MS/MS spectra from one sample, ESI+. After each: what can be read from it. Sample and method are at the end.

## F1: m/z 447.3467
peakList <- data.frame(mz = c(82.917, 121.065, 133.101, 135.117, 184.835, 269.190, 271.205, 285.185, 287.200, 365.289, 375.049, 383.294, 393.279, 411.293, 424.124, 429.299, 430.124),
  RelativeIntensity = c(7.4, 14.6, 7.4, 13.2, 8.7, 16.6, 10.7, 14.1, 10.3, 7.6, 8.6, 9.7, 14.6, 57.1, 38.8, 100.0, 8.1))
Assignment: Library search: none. No formula scored well. By mass alone: 135.117 C10H15+, 133.101 C10H13+, 121.065 C8H9O+. tR 5.8 min.

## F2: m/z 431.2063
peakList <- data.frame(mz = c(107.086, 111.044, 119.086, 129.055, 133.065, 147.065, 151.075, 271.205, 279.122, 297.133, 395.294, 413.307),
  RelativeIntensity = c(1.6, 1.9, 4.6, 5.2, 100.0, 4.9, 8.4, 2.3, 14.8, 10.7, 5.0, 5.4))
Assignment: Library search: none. No formula scored well. By mass alone: 129.055 C6H9O3+. tR 5.8 min.

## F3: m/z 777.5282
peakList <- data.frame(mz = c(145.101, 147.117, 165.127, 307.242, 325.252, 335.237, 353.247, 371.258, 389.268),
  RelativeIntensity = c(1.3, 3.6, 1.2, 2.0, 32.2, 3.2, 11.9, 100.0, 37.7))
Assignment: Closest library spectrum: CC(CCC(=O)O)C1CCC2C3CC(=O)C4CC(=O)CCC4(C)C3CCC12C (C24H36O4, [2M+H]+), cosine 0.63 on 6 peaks; too weak to name it. No formula scored well. tR 5.8 min.

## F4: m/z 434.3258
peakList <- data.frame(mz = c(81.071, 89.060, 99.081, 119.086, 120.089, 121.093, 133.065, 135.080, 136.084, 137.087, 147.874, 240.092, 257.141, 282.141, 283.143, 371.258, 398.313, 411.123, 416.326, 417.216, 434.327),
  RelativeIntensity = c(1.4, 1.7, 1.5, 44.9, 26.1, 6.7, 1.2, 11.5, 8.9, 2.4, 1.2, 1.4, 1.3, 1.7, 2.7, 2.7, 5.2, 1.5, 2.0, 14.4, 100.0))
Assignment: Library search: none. No formula scored well. By mass alone: 135.080 C9H11O+, 119.086 C9H11+. tR 5.9 min.

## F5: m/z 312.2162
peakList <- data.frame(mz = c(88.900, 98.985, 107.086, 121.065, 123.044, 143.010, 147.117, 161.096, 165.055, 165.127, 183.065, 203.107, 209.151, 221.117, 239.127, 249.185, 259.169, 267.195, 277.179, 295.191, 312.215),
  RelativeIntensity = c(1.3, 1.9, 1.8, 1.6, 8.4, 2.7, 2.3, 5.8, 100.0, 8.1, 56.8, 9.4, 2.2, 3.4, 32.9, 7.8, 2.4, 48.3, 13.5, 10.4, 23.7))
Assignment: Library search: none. No formula scored well. By mass alone: 165.127 C11H17O+, 123.044 C7H7O2+. tR 5.9 min.

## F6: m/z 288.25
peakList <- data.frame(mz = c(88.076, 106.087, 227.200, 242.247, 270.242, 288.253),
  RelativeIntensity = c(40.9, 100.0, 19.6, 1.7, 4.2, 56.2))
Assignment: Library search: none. No formula scored well. By mass alone: 88.076 C4H10NO+. tR 5.9 min.

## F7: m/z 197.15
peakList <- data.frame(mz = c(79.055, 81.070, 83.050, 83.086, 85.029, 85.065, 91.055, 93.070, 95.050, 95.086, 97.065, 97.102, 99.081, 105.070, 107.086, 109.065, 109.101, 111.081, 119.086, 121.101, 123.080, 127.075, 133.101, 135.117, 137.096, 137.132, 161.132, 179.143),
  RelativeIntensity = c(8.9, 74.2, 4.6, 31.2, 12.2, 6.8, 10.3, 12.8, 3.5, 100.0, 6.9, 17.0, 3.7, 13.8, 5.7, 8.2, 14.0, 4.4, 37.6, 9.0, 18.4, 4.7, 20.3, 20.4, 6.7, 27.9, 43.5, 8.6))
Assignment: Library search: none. No formula scored well. tR 5.9 min.

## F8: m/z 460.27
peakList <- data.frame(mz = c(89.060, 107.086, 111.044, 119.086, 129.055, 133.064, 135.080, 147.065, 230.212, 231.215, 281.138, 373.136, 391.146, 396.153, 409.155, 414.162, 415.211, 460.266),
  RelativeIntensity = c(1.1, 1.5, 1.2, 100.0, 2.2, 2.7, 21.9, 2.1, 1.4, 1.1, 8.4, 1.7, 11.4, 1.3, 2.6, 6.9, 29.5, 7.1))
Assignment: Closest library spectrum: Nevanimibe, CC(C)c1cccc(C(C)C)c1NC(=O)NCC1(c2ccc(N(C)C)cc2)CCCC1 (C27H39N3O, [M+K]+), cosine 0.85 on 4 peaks; too weak to name it. No formula scored well. By mass alone: 135.080 C9H11O+, 119.086 C9H11+. tR 5.9 min.

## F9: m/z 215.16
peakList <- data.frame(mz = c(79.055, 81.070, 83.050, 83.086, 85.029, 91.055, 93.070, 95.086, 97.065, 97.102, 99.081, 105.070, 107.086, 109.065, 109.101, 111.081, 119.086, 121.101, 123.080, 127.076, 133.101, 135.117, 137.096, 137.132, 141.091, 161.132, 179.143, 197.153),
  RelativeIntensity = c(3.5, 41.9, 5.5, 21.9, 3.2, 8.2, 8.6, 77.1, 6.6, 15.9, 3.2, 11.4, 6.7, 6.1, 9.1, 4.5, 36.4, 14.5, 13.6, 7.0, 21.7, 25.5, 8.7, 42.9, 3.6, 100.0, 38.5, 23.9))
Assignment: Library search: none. No formula scored well. By mass alone: 95.086 C7H11+, 83.086 C6H11+, 81.070 C6H9+. tR 5.9 min.

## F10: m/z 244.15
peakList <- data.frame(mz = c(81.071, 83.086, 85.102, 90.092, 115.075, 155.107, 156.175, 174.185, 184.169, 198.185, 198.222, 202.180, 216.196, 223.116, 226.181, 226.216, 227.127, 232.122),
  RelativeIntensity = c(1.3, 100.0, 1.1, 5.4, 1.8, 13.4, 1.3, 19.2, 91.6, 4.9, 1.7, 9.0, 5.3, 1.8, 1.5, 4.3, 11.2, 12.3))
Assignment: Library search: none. No formula scored well. By mass alone: 90.092 C4H12NO+, 83.086 C6H11+. tR 5.9 min.

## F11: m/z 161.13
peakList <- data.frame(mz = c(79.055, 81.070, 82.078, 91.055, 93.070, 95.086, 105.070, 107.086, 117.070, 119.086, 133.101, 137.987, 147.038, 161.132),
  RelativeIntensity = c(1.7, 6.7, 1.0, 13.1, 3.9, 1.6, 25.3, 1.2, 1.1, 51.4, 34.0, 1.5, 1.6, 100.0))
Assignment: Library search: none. No formula scored well. By mass alone: 81.070 C6H9+. tR 5.9 min.

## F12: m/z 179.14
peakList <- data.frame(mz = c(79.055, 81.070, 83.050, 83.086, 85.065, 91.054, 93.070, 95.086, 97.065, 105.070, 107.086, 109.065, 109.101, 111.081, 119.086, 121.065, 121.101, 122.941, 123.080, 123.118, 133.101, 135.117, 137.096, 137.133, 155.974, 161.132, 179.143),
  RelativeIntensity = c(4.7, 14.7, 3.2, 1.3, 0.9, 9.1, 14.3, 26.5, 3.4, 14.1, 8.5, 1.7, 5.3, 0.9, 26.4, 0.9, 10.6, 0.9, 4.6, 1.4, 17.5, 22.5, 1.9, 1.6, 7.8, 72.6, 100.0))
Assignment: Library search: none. No formula scored well. By mass alone: 135.117 C10H15+, 133.101 C10H13+, 121.101 C9H13+, 119.086 C9H11+, 109.101 C8H13+, 105.070 C8H9+. tR 5.9 min.

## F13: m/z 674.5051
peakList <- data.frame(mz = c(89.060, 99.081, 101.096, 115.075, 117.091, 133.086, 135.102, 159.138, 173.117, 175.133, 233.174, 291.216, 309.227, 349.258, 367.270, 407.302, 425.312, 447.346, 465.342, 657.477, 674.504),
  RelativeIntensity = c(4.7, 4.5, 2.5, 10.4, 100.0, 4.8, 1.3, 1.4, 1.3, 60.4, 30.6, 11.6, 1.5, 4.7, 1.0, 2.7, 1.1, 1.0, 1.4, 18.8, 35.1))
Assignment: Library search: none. No formula scored well. By mass alone: 117.091 C6H13O2+, 115.075 C6H11O2+. tR 5.9 min.

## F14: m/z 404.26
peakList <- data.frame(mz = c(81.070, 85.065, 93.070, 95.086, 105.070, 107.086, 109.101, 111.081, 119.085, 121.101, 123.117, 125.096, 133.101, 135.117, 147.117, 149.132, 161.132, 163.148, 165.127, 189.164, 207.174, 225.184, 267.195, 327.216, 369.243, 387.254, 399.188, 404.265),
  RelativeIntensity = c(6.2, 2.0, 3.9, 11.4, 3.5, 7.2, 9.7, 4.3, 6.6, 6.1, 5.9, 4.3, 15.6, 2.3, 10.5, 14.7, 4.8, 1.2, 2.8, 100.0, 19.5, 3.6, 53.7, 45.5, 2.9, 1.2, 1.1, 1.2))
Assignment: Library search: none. No formula scored well. By mass alone: 149.132 C11H17+, 147.117 C11H15+, 133.101 C10H13+, 123.117 C9H15+, 121.101 C9H13+, 119.085 C9H11+, 109.101 C8H13+, 107.086 C8H11+, 95.086 C7H11+, 81.070 C6H9+. tR 5.9 min.

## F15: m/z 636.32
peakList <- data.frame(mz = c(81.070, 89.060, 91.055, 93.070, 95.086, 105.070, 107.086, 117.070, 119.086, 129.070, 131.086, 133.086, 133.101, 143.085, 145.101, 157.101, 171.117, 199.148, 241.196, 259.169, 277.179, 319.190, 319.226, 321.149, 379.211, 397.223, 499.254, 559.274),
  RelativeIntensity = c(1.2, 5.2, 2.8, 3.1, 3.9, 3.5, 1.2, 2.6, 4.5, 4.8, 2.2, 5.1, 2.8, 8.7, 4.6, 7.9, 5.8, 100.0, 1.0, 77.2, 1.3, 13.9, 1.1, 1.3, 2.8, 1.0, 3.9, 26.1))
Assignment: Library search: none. No formula scored well. By mass alone: 171.117 C13H15+, 157.101 C12H13+, 143.085 C11H11+, 89.060 C4H9O2+. tR 6.0 min.

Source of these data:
Source: Homo sapiens
MS platform: Q Exactive
Material: feces
Method: Q Exactive
Study: AMG SeedGrant
MassIVE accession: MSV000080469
